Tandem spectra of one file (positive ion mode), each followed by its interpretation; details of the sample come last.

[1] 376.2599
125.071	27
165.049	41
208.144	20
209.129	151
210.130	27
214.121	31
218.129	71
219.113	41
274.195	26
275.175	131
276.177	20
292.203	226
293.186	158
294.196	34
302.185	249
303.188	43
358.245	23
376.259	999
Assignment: Composition C21H34N3O3+; not identified further. Confidence 0.94. Retention time: 5.5 min.

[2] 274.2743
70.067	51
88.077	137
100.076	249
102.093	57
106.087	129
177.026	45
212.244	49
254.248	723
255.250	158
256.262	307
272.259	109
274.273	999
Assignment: Assigned ions: 106.087 C4H12NO2+, 100.076 C5H10NO+. Composition C16H36NO2+; not identified further. Retention time: 5.4 min.

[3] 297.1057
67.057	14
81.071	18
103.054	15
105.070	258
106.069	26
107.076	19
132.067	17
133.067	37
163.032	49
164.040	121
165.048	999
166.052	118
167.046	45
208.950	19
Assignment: Fragments: 165.048 C8H9N2S+, 163.032 C8H7N2S+, 105.070 C8H9+. Ion formula probably C17H17N2OS+. Confidence 0.89. Retention time: 4.7 min.

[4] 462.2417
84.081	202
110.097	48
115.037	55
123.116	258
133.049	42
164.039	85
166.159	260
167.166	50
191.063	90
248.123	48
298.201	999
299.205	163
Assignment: Ranked ion formulas (unconfirmed): C24H36N3O4S+, score 0.54. Top candidate: [M+H]+ of C24H35N3O4S. If C24H36N3O4S+: main product ions: 298.201 C16H28NO4+, 166.159 C11H20N+, 123.116 C9H15+, 84.081 C5H10N+. Retention time: 4.5 min.

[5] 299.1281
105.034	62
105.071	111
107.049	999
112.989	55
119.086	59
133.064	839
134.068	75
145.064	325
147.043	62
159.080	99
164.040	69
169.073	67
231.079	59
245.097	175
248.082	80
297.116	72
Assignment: [M+H]+ of C18H18O4, probably Enterolactone, O=C1OCC(Cc2cccc(O)c2)C1Cc1cccc(O)c1. Confidence 0.87. Retention time: 4.5 min.
Structure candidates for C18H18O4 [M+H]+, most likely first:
  Enterolactone, O=C1OCC(Cc2cccc(O)c2)C1Cc1cccc(O)c1 0.87
  none of these 0.13

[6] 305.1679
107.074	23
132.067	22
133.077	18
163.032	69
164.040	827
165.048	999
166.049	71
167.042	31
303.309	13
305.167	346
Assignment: Ranked ion formulas (unconfirmed): C17H25N2OS+, score 0.58. Top candidate: [M+H]+ of C17H24N2OS. Retention time: 5.9 min.

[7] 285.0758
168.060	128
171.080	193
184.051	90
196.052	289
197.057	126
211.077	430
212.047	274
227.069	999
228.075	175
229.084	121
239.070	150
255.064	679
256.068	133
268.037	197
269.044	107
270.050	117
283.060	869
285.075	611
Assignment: Fragments: 269.044 C15H9O5+, 239.070 C15H11O3+, 171.080 C12H11O+. Ion C16H13O5+, likely [M+H]+ of C16H12O5; structure open. Retention time: 5.4 min.

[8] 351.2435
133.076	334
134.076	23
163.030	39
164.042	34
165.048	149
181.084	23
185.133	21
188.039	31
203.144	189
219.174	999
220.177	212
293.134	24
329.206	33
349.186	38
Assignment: Peaks explained: 219.174 C15H23O+, 203.144 C14H19O+, 133.076 C8H9N2+. Ion formula probably C23H31N2O+. Confidence 0.73. Retention time: 5.6 min.

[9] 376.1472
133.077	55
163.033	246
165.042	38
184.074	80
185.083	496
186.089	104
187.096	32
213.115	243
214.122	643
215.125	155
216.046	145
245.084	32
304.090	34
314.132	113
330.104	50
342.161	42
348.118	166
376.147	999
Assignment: Ranked ion formulas (unconfirmed): C16H21F3N3O4+, score 0.89. Top candidate: [M+H]+ of C16H20F3N3O4. If C16H21F3N3O4+: main product ions: 348.118 C14H17F3N3O4+, 216.046 C9H8F2NO3+, 214.122 C14H16NO+, 163.033 C2H6F3N2O3+. Mass differences fit C2H4 to 348.118. Retention time: 4.9 min.

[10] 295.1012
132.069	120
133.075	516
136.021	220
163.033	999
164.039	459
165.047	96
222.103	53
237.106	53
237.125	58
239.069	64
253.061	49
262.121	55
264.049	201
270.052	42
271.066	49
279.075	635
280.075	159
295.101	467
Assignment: Peaks explained: 222.103 C14H12N3+, 165.047 C8H9N2S+, 163.033 C8H7N2S+, 133.075 C8H9N2+. Ion C16H15N4S+, likely [M+H]+ of C16H14N4S; structure open. Retention time: 4.9 min.

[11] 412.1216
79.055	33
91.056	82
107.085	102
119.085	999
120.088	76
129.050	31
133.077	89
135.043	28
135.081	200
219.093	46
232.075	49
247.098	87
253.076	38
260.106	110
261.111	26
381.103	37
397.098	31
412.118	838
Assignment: Small ions: 135.081 C9H11O+, 133.077 C8H9N2+, 119.085 C9H11+. Retention time: 5.9 min.

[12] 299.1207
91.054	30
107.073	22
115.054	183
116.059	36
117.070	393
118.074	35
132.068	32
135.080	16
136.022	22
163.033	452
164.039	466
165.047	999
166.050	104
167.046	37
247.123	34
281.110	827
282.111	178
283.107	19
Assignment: Fragments: 281.110 C17H17N2S+, 165.047 C8H9N2S+, 163.033 C8H7N2S+, 117.070 C9H9+, 115.054 C9H7+. Tentatively Cc1ccc2nc(SCC(C)(O)c3ccccc3)[nH]c2c1 (C17H18N2OS, [M+H]+). Likely class: Benzimidazoles. Confidence 0.64. Retention time: 4.0 min.
Structure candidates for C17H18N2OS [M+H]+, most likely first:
  Cc1ccc2nc(SCC(C)(O)c3ccccc3)[nH]c2c1 0.64
  none of these 0.36

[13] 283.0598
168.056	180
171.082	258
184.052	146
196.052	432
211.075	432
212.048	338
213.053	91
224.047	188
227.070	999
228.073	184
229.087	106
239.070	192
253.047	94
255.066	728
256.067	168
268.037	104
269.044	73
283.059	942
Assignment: Main product ions: 255.066 C15H11O4+, 227.070 C14H11O3+, 211.075 C14H11O2+. [M+H]+ of C16H10O5; a weak lead is 9-O-Methylcoumestrol, COc1ccc2c(c1)oc1c3ccc(O)cc3oc(=O)c21 or something close to it. Confidence 0.51. Retention time: 5.4 min.
Structure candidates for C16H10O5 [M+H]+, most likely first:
  9-O-Methylcoumestrol, COc1ccc2c(c1)oc1c3ccc(O)cc3oc(=O)c21 0.27
  3-O-Methylcoumestrol, COc1ccc2c(c1)oc(=O)c1c3ccc(O)cc3oc21 0.13
  8-hydroxy-3-methoxy-[1]benzofuro[3,2-c]chromen-6-one, COc1ccc2c(c1)oc(=O)c1c3cc(O)ccc3oc21 0.09
  none of these 0.51

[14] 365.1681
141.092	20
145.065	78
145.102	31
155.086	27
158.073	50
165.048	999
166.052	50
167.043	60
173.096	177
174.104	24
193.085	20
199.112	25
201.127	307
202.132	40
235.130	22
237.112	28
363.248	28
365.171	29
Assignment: Ranked ion formulas (unconfirmed): C22H25N2OS+, score 0.76. Top candidate: [M+H]+ of C22H24N2OS. If C22H25N2OS+: peaks explained: 201.127 C14H17O+, 173.096 C12H13O+, 165.048 C8H9N2S+, 145.065 C10H9O+. Retention time: 6.2 min.

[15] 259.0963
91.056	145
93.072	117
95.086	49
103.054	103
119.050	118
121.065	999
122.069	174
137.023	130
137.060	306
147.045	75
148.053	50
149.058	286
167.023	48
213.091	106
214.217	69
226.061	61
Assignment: Ranked ion formulas (unconfirmed): C15H15O4+, score 0.92. If C15H15O4+: fragment formulas: 137.060 C8H9O2+, 137.023 C7H5O3+, 121.065 C8H9O+. Mass differences fit CH2O2 to 213.091. Retention time: 4.7 min.

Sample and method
Instrument: maXis
Study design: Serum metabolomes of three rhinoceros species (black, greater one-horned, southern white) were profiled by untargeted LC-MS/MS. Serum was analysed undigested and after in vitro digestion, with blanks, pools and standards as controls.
Preparation in this study: Serum extracted with methanol; C18 reversed-phase UHPLC on Bruker maXis Q-TOF, positive mode LC-MS/MS.
This injection: run type: standard
Dataset: SD Zoo - Rhino serum - 2020
Tags: Rhino, serum metabolome
